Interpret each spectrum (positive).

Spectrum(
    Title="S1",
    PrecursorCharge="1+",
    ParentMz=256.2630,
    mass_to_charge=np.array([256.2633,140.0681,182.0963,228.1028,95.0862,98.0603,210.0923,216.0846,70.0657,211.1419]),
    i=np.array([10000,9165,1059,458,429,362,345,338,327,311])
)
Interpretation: Best ion formula, uncertain: C16H34NO+. The call may need more than this one scan. Some main peaks are unassigned, so the spectrum may be mixed. Retention time: 587 s. Energy setting: 30.

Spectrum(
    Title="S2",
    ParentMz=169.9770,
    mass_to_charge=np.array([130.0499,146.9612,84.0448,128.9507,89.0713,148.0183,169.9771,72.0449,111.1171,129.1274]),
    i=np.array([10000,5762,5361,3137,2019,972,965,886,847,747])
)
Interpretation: Likely iron adduct ion: FeC4H6N2O2+. (p = 0.97). Retention time: 587 s. Energy setting: 30.

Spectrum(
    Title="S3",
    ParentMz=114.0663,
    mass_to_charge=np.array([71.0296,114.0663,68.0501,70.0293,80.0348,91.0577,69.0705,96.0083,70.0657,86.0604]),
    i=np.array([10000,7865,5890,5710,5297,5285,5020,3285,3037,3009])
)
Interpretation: Best ion formula, uncertain: C4H8N3O+. The call may need more than this one scan. The spectrum may be mixed. Retention time: 587 s. Energy setting: 30.

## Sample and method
Organism: Mus musculus
MS platform: Thermo Q Exactive Orbitrap
Study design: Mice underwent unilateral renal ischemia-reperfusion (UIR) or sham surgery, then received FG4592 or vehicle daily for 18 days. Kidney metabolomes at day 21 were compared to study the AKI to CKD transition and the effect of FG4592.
Material: kidney
Strain: C57BL/6
Method: positive mode
Time: day 21 after surgery
Treatment: sham surgery
Title: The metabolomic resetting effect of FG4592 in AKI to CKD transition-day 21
